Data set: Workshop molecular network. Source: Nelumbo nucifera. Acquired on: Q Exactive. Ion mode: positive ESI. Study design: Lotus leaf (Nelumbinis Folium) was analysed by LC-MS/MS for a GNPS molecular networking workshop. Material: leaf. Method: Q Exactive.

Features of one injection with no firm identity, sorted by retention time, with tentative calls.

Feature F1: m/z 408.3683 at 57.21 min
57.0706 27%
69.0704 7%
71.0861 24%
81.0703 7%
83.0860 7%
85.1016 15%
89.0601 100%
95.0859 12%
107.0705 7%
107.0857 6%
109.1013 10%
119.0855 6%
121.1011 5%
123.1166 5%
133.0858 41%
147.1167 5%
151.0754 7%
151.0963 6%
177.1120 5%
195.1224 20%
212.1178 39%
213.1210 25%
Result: C22H50NO5+; most likely C22H46O5 as [M+NH4]+. No structure assigned. Confidence 0.89.
Possible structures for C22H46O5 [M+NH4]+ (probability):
2-[2-[2-(2-tetradecoxyethoxy)ethoxy]ethoxy]ethanol, CCCCCCCCCCCCCCOCCOCCOCCOCCO: 0.44
something else: 0.56
Annotated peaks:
m/z 195.1224 C8H19O5+
m/z 151.0963 C6H15O4+
m/z 147.1167 C11H15+
m/z 123.1166 C9H15+
m/z 121.1011 C9H13+
m/z 119.0855 C9H11+
m/z 109.1013 C8H13+
m/z 107.0857 C8H11+
m/z 107.0705 C4H11O3+
m/z 95.0859 C7H11+
m/z 85.1016 C6H13+
m/z 83.0860 C6H11+
m/z 81.0703 C6H9+
m/z 71.0861 C5H11+
m/z 69.0704 C5H9+
m/z 57.0706 C4H9+

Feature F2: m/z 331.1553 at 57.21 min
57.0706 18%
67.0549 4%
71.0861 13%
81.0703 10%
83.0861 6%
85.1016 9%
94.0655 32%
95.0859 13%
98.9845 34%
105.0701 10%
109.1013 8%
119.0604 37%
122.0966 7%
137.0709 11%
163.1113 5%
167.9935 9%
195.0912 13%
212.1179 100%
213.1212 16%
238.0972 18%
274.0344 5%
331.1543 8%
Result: Tentative composition C20H19N4O+. Class: Benzene and substituted derivatives. Confidence 0.69.
Possible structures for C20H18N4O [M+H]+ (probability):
1-(N,N'-diphenylcarbamimidoyl)-3-phenylurea, O=C(NC(=Nc1ccccc1)Nc1ccccc1)Nc1ccccc1: 0.33
something else: 0.67
Annotated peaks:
m/z 331.1543 C20H19N4O+ precursor
m/z 238.0972 C14H12N3O+ (loss of C6H7N)
m/z 212.1179 C13H14N3+ (loss of C7H5NO)
m/z 195.0912 C13H11N2+ (loss of C7H8N2O)
m/z 137.0709 C7H9N2O+ (loss of C13H10N2)
m/z 122.0966 C8H12N+
m/z 119.0604 C7H7N2+
m/z 109.1013 C8H13+
m/z 105.0701 C8H9+
m/z 95.0859 C7H11+
m/z 94.0655 C6H8N+
m/z 83.0861 C6H11+
m/z 81.0703 C6H9+
m/z 71.0861 C5H11+
m/z 67.0549 C5H7+
m/z 57.0706 C4H9+

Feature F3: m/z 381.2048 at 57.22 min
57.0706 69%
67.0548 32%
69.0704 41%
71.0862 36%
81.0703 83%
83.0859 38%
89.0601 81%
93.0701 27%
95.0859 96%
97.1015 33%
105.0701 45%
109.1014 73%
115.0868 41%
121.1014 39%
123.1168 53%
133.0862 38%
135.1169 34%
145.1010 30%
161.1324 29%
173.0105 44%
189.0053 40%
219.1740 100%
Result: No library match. Formula: undetermined. Low-mass fragments fit 161.1324 C12H17+, 145.1010 C11H13+, 135.1169 C10H15+, 133.0862 C6H13O3+, 123.1168 C9H15+, 121.1014 C9H13+, 115.0868 C5H11N2O+, 109.1014 C8H13+, 105.0701 C8H9+, 97.1015 C7H13+, 95.0859 C7H11+, 93.0701 C7H9+, 89.0601 C4H9O2+, 83.0859 C6H11+, 81.0703 C6H9+, 69.0704 C5H9+, 67.0548 C5H7+. Commonly read as 133.0862 (polyethylene glycol unit), 89.0601 (polyethylene glycol unit), though other structures fit.
